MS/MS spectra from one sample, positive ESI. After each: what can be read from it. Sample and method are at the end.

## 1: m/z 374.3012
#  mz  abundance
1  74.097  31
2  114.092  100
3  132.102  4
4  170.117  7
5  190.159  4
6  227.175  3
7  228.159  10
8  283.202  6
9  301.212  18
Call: Ranked ion formulas (unconfirmed): C19H40N3O4+ (score 0.17, explains 53%). Small ions: 114.092 C6H12NO+, 74.097 C4H12N+. Elutes at 3.6 min.

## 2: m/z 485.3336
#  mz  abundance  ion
1  69.070  4  C5H9+
2  74.097  23  C4H12N+
3  75.100  3
4  96.081  12  C6H10N+
5  114.092  100  C6H12NO+
6  131.118  5  C6H15N2O+
7  209.164  10
8  226.191  4
9  227.175  32  C12H23N2O2+
10  228.160  17  C12H22NO3+
11  242.174  10
12  244.202  6  C12H26N3O2+
13  259.201  5
14  322.249  4
15  340.260  28  C18H34N3O3+ (loss of C6H11NO3)
16  341.244  8  C18H33N2O4+ (loss of C6H12N2O2)
17  355.259  3
18  372.286  5  C19H38N3O4+ (loss of C5H7NO2)
19  467.321  4
Call: Likely formula C24H44N4O6 ([M+H]+, ion C24H45N4O6+). Likely class: Carboxylic acids and derivatives. Elutes at 3.7 min.

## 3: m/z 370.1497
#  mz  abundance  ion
1  57.071  10  C4H9+
2  74.097  100  C4H12N+
3  133.086  6  C6H13O3+
4  133.101  6  C10H13+
5  201.092  5  C13H13O2+ (loss of C4H11NO6)
6  218.754  19
7  243.101  8  C15H15O3+ (loss of C2H9NO5)
8  261.113  6  C15H17O4+ (loss of C2H7NO4)
9  274.107  6
10  289.108  8  C16H17O5+ (loss of CH7NO3)
11  289.143  5
12  292.083  6  C14H14NO6+ (loss of C3H10O2)
13  292.119  10  C15H18NO5+ (loss of C2H6O3)
14  306.137  7
15  307.116  6
16  310.129  6  C15H20NO6+ (loss of C2H4O2)
17  317.138  6
18  324.144  7
19  335.111  9
20  335.150  5
21  352.138  6
22  353.120  5
Call: Tentative composition C17H24NO8+. Elutes at 3.8 min.

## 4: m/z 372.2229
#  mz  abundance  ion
1  59.050  30  C3H7O+
2  74.097  14
3  87.045  3
4  89.060  37  C4H9O2+
5  114.092  6
6  117.055  100  C5H9O3+
7  133.086  18  C6H13O3+
8  161.081  8  C7H13O4+
9  177.112  3
10  372.218  5
Call: [M+NH4]+ of C15H30O9; best candidate, uncertain: COC(=O)COCCOCCOCCOCCOCCOCCO. Likely class: Carboxylic acids and derivatives. Elutes at 3.3 min.
Ranked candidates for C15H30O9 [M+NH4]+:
COC(=O)COCCOCCOCCOCCOCCOCCO (52%)
O=C(O)CCOCCOCCOCCOCCOCCOCCO (4%)
COCC(=O)OCCOCCOCCOCCOCCOCCO (4%)
none of these (40%)

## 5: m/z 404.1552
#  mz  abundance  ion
1  57.071  9  C4H9+
2  74.097  100  C4H12N+
3  218.974  11
4  323.113  5  C16H19O7+ (loss of CH7NO3)
5  351.107  3
6  369.116  4
Call: Tentative composition C17H26NO10+. Another ion of the same compound would help confirm this. Elutes at 3.1 min.

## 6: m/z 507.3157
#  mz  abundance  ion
1  69.034  5  C4H5O+
2  74.097  34  C4H12N+
3  83.050  5  C5H7O+
4  131.085  5
5  133.065  4  C9H9O+
6  175.074  7  C9H12NaO2+
7  222.034  8
8  224.897  4
9  271.917  5
10  379.271  18  C20H35N4O3+ (loss of C4H9NaO3)
11  507.315  100  C24H44N4NaO6+ precursor
Call: Likely formula C24H44N4O6 ([M+Na]+, ion C24H44N4NaO6+). Likely class: Carboxylic acids and derivatives. Another ion of the same compound would help confirm this. Elutes at 3.7 min.

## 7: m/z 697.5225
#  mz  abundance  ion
1  69.071  5  C5H9+
2  96.081  16  C6H10N+
3  113.108  9  C6H13N2+
4  114.092  57  C6H12NO+ from *C(=O)CCCCCN
5  132.102  3  C6H14NO2+ from *NCCCCCC(=O)O
6  209.165  28  C12H21N2O+
7  226.191  8
8  227.175  17
9  228.159  28  C12H22NO3+ from *CCCCCC(=O)NCCCCCC(=O)O
10  245.187  7  C12H25N2O3+ from *NCCCCCC(=O)NCCCCCC(=O)O
11  303.325  3
12  322.248  16
13  340.260  12  C18H34N3O3+ from *C(=O)CCCCCNC(=O)CCCCCNC(=O)CCCCCN
14  341.243  13  C16H31N5O3+•
15  358.272  8  C18H36N3O4+ from *NCCCCCC(=O)NCCCCCC(=O)NCCCCCC(=O)O
16  453.346  9  C24H45N4O4+ from *C(=O)CCCCCNC(=O)CCCCCNC(=O)CCCCCNC(=O)CCCCCN
17  454.328  3  C24H44N3O5+ from *CCCCCC(=O)NCCCCCC(=O)NCCCCCC(=O)NCCCCCC(=O)O
18  471.354  9  C24H47N4O5+ from *NCCCCCC(=O)NCCCCCC(=O)NCCCCCC(=O)NCCCCCC(=O)O
19  566.429  9  C30H56N5O5+ (loss of C6H13NO2)
20  584.441  15  C30H58N5O6+ (loss of C6H11NO)
21  679.507  11
22  697.523  100  C36H69N6O7+ precursor
Call: [M+H]+ of C36H68N6O7, probably NCCCCCC(=O)NCCCCCC(=O)NCCCCCC(=O)NCCCCCC(=O)NCCCCCC(=O)NCCCCCC(=O)O. Elutes at 3.8 min.
Ranked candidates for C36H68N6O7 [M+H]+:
NCCCCCC(=O)NCCCCCC(=O)NCCCCCC(=O)NCCCCCC(=O)NCCCCCC(=O)NCCCCCC(=O)O (78%)
none of these (22%)

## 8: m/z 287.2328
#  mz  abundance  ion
1  57.071  12  C4H9+
2  74.097  100  C4H12N+
3  107.086  5  C8H11+ (loss of C7H20N2O3)
4  114.091  5  C6H12NO+ (loss of C9H19NO2)
5  143.086  7  C11H11+ (loss of C4H20N2O3)
6  157.101  8  C12H13+ (loss of C3H18N2O3)
7  171.080  6
8  171.117  7
9  181.101  5
10  185.097  7
11  195.117  7
12  199.076  7
13  199.112  7
14  209.096  6
15  213.091  9
16  213.128  7
17  219.008  11
18  223.113  5
19  227.107  10
20  241.086  8
21  241.122  10
22  259.134  6
Call: Tentative composition C15H31N2O3+. This scan alone may not settle the call. Elutes at 3.7 min.

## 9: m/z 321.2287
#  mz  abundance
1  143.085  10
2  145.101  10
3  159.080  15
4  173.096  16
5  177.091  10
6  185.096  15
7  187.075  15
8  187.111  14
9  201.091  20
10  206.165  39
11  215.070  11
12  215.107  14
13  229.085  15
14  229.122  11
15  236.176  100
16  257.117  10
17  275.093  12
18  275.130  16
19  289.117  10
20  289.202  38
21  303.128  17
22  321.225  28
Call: Unassigned. Elutes at 3.2 min.

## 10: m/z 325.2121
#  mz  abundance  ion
1  69.070  5  C5H9+
2  74.097  5  C4H12N+
3  79.055  4  C6H7+
4  97.065  4  C6H9O+
5  98.060  11  C5H8NO+
6  110.060  11  C6H8NO+
7  114.092  39  C6H12NO+
8  131.086  4  C10H11+ (loss of C7H18N2O4)
9  132.102  14  C6H14NO2+ (loss of C11H15NO2)
10  152.107  100  C9H14NO+ (loss of C8H15NO3)
11  159.081  4  C11H11O+ (loss of C6H18N2O3)
12  166.123  5  C10H16NO+ (loss of C7H13NO3)
13  173.096  5  C12H13O+ (loss of C5H16N2O3)
14  175.076  4
15  176.107  28  C11H14NO+ (loss of C6H15NO3)
16  192.102  4
17  193.134  12  C11H17N2O+ (loss of C6H12O3)
18  194.118  95  C11H16NO2+ (loss of C6H13NO2)
19  201.091  4
20  219.101  4
21  261.113  5
22  325.215  9  C17H29N2O4+ precursor
Call: Likely formula C17H28N2O4 ([M+H]+, ion C17H29N2O4+). Elutes at 3.5 min.
Ranked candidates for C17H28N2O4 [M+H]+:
C#CCCC(=O)NCCCCCC(=O)NCCCCCC(=O)O (in silico) (10%)
none of these (90%)

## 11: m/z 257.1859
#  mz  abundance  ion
1  67.055  100  C5H7+ (loss of C8H18N2O3)
2  95.050  41  C6H7O+ (loss of C7H18N2O2)
3  96.081  23  C6H10N+ (loss of C7H15NO3)
4  112.076  7  C6H10NO+ (loss of C7H15NO2)
5  113.108  7  C6H13N2+ (loss of C7H12O3)
6  114.092  85  C6H12NO+ (loss of C7H13NO2)
7  127.076  36  C7H11O2+ (loss of C6H14N2O)
8  131.118  19  C6H15N2O+ (loss of C7H10O2)
9  143.085  5  C11H11+ (loss of C2H14N2O3)
10  155.085  6
11  169.101  7
12  179.069  6
13  183.081  8
14  183.116  11
15  193.085  5
16  197.097  11
17  208.133  74  C12H18NO2+ (loss of CH7NO)
18  211.076  8
19  211.113  11
20  218.884  17
21  225.159  36
22  229.123  5
Call: Likely formula C13H24N2O3 ([M+H]+, ion C13H25N2O3+). Elutes at 3.3 min.

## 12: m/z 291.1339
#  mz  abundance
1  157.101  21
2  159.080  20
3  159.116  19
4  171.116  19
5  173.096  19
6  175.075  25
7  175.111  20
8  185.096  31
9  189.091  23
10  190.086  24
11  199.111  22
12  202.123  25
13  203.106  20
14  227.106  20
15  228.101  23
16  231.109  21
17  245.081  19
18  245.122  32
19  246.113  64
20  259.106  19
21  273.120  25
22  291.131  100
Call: Precursor loses CH3NO to 246.113. Elutes at 3.5 min.

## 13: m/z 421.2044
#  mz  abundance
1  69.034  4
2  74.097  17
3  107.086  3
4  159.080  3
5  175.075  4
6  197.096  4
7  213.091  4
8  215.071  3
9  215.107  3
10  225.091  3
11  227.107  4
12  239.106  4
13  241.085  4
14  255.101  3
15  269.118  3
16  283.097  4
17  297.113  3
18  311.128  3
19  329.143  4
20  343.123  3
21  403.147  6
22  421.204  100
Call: Tentative composition C17H34NaO10+. Another ion of the same compound would help confirm this. Elutes at 3.6 min.

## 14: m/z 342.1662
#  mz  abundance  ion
1  57.071  12  C4H9+
2  58.066  9  C3H8N+
3  74.097  100  C4H12N+
4  83.050  22  C5H7O+
5  84.081  22  C5H10N+
6  87.044  7  C4H7O2+
7  172.060  10
8  183.077  14  C8H11N2O3+ (loss of C7H13NO3)
9  194.106  8
10  217.981  15
11  218.008  14
12  264.087  11  C13H14NO5+ (loss of C2H10N2O)
13  264.132  8
14  265.117  8
15  282.145  24  C13H20N3O4+ (loss of C2H4O2)
16  283.129  10
17  296.113  7  C14H18NO6+ (loss of CH6N2)
18  300.155  13
19  306.138  7
20  324.110  7
21  324.153  27
22  342.169  22  C15H24N3O6+ precursor
Call: Tentative composition C15H24N3O6+. This scan alone may not settle the call. Elutes at 3.3 min.

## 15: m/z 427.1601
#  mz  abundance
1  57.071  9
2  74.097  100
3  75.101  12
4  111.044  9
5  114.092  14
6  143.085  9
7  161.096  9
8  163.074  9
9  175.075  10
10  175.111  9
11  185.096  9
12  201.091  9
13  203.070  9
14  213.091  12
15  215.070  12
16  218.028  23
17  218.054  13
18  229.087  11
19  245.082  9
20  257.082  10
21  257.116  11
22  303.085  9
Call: Tentative composition C20H27O10+. Another ion of the same compound would help confirm this. Some main peaks are unassigned, so the spectrum may be mixed. Elutes at 3.2 min.

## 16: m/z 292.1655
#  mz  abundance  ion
1  58.066  100  C3H8N+
2  74.097  12  C4H12N+
3  100.076  4
4  105.034  38  C7H5O+ (loss of C8H17N3O2)
5  114.092  6  C6H12NO+ (loss of C9H10N2O2)
6  162.091  56  C10H12NO+ (loss of C5H10N2O2)
7  175.111  3
8  190.086  45  C11H12NO2+ (loss of C4H10N2O)
9  204.102  4
10  217.875  7
11  217.901  10
12  218.082  4
13  232.098  7  C13H14NO3+ (loss of C2H8N2)
14  234.183  4
15  246.076  4
16  246.115  7
17  264.122  3
18  274.074  3
19  274.107  7
20  274.140  3
21  275.138  4
Call: Tentative composition C15H22N3O3+. Elutes at 3.7 min.

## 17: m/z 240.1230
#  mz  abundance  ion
1  69.071  64  C5H9+ (loss of C7H9NO4)
2  97.065  4  C6H9O+ (loss of C6H9NO3)
3  112.040  29  C5H6NO2+ (loss of C7H12O2)
4  124.076  3
5  129.091  4
6  138.091  4  C8H12NO+ (loss of C4H6O3)
7  180.101  11
8  208.097  100  C11H14NO3+ (loss of CH4O)
9  220.796  3
10  240.122  16  C12H18NO4+ precursor
Call: Likely formula C12H17NO4 ([M+H]+, ion C12H18NO4+). Elutes at 3.6 min.

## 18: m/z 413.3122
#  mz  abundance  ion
1  57.070  3
2  74.097  36  C4H12N+
3  83.050  3
4  96.081  3
5  113.108  3
6  114.092  100  C6H12NO+
7  131.118  6  C6H15N2O+
8  163.075  3
9  169.133  3
10  185.096  3
11  201.091  4
12  209.164  5
13  226.190  4
14  227.175  15  C12H23N2O2+ (loss of C9H18N2O2)
15  228.160  8  C12H22NO3+ (loss of C9H19N3O)
16  229.086  3
17  244.202  9  C12H26N3O2+ (loss of C9H15NO2)
18  339.276  3
19  340.260  6  C18H34N3O3+ (loss of C3H7NO)
20  341.244  5  C18H33N2O4+ (loss of C3H8N2)
21  413.309  7  C21H41N4O4+ precursor
Call: Tentative composition C21H41N4O4+. Elutes at 3.6 min.

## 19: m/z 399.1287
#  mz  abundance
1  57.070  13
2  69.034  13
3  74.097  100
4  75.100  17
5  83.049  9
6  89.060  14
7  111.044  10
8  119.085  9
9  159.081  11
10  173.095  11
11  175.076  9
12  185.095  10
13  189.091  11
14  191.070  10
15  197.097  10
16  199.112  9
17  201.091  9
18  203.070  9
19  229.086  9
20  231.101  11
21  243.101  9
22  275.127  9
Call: Likely formula C18H22O10 ([M+H]+, ion C18H23O10+). Elutes at 3.8 min.

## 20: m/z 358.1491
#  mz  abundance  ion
1  57.071  10  C4H9+
2  58.066  6
3  74.097  100
4  99.044  3
5  114.092  10
6  128.107  4
7  156.102  4
8  175.075  4
9  181.085  4
10  189.092  4  C12H13O2+ (loss of C4H11NO6)
11  203.108  4
12  219.826  11
13  221.080  4
14  231.101  5  C14H15O3+ (loss of C2H9NO5)
15  245.081  4
16  249.111  5
17  259.098  4
18  263.092  5  C14H15O5+ (loss of C2H9NO3)
19  277.107  7  C15H17O5+ (loss of CH7NO3)
20  277.140  4
21  295.117  6
22  323.110  7
Call: Tentative composition C16H24NO8+. Elutes at 3.6 min.

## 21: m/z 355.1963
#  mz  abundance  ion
1  59.050  48  C3H7O+
2  74.097  29
3  89.060  40  C4H9O2+
4  109.065  13  C7H9O+
5  114.091  10
6  117.055  100  C5H9O3+
7  147.080  11  C10H11O+
8  159.080  11
9  161.059  10
10  161.096  13  C11H13O+ (loss of C4H18O8)
11  173.096  11  C12H13O+ (loss of C3H18O8)
12  185.096  13  C13H13O+ (loss of C2H18O8)
13  187.076  12  C12H11O2+ (loss of C3H20O7)
14  189.090  11
15  203.070  11
16  203.107  14
17  217.085  14
18  218.168  11
19  231.100  18
20  291.122  10
21  319.117  10
22  337.132  13
Call: Tentative composition C15H31O9+. This scan alone may not settle the call. Elutes at 3.3 min.
Ranked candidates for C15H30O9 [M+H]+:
O=C(O)CCOCCOCCOCCOCCOCCOCCO (11%)
none of these (89%)

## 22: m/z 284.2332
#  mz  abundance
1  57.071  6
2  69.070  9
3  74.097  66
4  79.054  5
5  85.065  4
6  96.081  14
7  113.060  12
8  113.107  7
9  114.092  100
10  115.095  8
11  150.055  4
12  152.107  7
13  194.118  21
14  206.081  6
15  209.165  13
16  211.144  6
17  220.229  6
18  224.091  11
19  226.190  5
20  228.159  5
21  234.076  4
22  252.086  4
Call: Ranked ion formulas (unconfirmed): C15H30N3O2+ (score 0.48, explains 61%). Small ions: 114.092 C6H12NO+, 113.107 C6H13N2+, 113.060 C6H9O2+, 96.081 C6H10N+, 74.097 C4H12N+, 69.070 C5H9+, 57.071 C4H9+. Elutes at 3.4 min.

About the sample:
Source given for the study: environmental samples
Instrument: Q Exactive
Study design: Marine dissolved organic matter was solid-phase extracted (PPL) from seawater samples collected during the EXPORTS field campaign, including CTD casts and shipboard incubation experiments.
Sample metadata: method: LC-MS/MS positive mode, Q Exactive; material: seawater dissolved organic matter (PPL extract); setting: CTD cast seawater
Dataset: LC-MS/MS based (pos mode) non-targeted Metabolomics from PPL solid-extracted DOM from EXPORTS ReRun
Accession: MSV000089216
